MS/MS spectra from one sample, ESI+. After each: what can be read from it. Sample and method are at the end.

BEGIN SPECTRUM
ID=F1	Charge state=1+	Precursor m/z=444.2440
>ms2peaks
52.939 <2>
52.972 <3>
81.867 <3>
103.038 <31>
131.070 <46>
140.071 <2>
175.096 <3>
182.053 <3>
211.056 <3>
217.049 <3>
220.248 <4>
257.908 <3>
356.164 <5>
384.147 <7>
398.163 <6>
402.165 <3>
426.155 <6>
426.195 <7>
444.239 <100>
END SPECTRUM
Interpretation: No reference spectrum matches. Ranked ion formulas (unconfirmed): C18H38NO11+ (score 0.11, explains 36%). Low-mass fragments fit 131.070 C6H11O3+, 103.038 C4H7O3+. RT = 276 s

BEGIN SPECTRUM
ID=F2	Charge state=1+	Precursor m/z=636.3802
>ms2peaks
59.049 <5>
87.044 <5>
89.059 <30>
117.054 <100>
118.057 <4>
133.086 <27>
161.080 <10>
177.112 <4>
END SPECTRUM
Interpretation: Likely COC(=O)COCCOCCOCCOCCOCCOCCOCCOCCOCCOCCOCCOCCO (C27H54O15, [M+NH4]+). Class: Carboxylic acids and derivatives. RT = 286 s.
Peak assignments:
- 59.049 C3H7O+
- 87.044 C4H7O2+
- 89.059 C4H9O2+ from *CCOCCO
- 117.054 C5H9O3+
- 133.086 C6H13O3+ from *CCOCCOCCO
- 161.080 C7H13O4+
Ranked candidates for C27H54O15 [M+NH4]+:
- COC(=O)COCCOCCOCCOCCOCCOCCOCCOCCOCCOCCOCCOCCO, p=0.74
- O=C(O)CCOCCOCCOCCOCCOCCOCCOCCOCCOCCOCCOCCOCCO, p=0.06
- none of these, p=0.20

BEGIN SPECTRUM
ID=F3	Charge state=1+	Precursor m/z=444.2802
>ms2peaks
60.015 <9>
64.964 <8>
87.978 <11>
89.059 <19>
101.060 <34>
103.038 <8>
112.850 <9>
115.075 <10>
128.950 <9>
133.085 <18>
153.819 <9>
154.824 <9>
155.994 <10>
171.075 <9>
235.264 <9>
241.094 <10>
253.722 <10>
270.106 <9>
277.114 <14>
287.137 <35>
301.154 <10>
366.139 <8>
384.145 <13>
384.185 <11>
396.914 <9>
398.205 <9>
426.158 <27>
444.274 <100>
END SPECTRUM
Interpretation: The ion is C19H42NO10+. A better scan would help confirm this. RT = 280 s

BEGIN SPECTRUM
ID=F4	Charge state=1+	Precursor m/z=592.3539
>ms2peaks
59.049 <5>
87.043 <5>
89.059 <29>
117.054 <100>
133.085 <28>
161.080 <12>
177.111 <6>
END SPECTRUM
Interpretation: Likely COC(=O)COCCOCCOCCOCCOCCOCCOCCOCCOCCOCCOCCO (C25H50O14, [M+NH4]+). Class: Carboxylic acids and derivatives. RT = 277 s.
Peak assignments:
- 59.049 C3H7O+
- 87.043 C4H7O2+
- 89.059 C4H9O2+ from *CCOCCO
- 117.054 C5H9O3+
- 133.085 C6H13O3+ from *CCOCCOCCO
- 161.080 C7H13O4+
- 177.111 C8H17O4+ from *CCOCCOCCOCCO
Ranked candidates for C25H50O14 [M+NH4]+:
- COC(=O)COCCOCCOCCOCCOCCOCCOCCOCCOCCOCCOCCO, p=0.74
- none of these, p=0.26

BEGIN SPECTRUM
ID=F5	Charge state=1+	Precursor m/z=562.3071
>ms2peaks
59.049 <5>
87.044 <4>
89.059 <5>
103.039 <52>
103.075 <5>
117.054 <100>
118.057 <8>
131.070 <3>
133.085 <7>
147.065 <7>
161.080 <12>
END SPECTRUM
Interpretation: [M+NH4]+ of C23H44O14; best candidate, uncertain: COC(=O)COCCOCCOCCOCCOCCOCCOCCOCCOCCOCC(=O)O. Class: Carboxylic acids and derivatives. RT = 273 s.
Peak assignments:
- 59.049 C3H7O+
- 87.044 C4H7O2+
- 89.059 C4H9O2+
- 103.039 C4H7O3+
- 103.075 C5H11O2+
- 117.054 C5H9O3+
- 133.085 C6H13O3+
- 147.065 C6H11O4+
- 161.080 C7H13O4+
Ranked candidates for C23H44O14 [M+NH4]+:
- COC(=O)COCCOCCOCCOCCOCCOCCOCCOCCOCCOCC(=O)O, p=0.63
- none of these, p=0.37

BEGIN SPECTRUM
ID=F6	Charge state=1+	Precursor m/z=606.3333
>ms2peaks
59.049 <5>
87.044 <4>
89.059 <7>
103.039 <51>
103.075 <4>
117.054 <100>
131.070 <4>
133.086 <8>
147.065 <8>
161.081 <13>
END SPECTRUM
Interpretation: Likely COC(=O)COCCOCCOCCOCCOCCOCCOCCOCCOCCOCCOCC(=O)O (C25H48O15, [M+NH4]+). Class: Carboxylic acids and derivatives. RT = 282 s.
Peak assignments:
- 59.049 C3H7O+
- 87.044 C4H7O2+
- 89.059 C4H9O2+
- 103.039 C4H7O3+
- 117.054 C5H9O3+ from *CCOCC(=O)OC
- 133.086 C6H13O3+
- 147.065 C6H11O4+
- 161.081 C7H13O4+ from *CCOCCOCC(=O)OC
Ranked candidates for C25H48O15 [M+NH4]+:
- COC(=O)COCCOCCOCCOCCOCCOCCOCCOCCOCCOCCOCC(=O)O, p=0.71
- none of these, p=0.29

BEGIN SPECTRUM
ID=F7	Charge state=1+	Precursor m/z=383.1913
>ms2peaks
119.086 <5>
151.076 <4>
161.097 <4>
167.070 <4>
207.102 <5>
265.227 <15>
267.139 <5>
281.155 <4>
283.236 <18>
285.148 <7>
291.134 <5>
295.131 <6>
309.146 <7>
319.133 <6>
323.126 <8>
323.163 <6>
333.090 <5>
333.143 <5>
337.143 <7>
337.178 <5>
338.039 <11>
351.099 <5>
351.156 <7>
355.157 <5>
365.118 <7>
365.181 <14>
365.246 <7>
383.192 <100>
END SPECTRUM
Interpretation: Ion formula probably C16H31O10+. A better scan would help confirm this. RT = 272 s

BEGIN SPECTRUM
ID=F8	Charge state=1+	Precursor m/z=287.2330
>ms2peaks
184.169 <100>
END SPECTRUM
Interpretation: Ion formula probably C15H31N2O3+. Class: Carboxylic acids and derivatives. RT = 287 s.
Peak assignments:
- 184.169 C11H22NO+
Ranked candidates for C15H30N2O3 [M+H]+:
- carboxymethyl-dimethyl-[3-(octanoylamino)propyl]azanium, CCCCCCCC(=O)NCCC[N+](C)(C)CC(=O)[O-], p=0.49
- none of these, p=0.51

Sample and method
Source given for the study: environmental samples
Instrument: LTQ Orbitrap Elite
Latitude and longitude as deposited: 32.54 N, 117.13 W
Material: seawater or river water
Setting: surf zone
Method: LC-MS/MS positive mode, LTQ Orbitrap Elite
Extract: PPL solid-phase extraction
Site: Border Field
Title: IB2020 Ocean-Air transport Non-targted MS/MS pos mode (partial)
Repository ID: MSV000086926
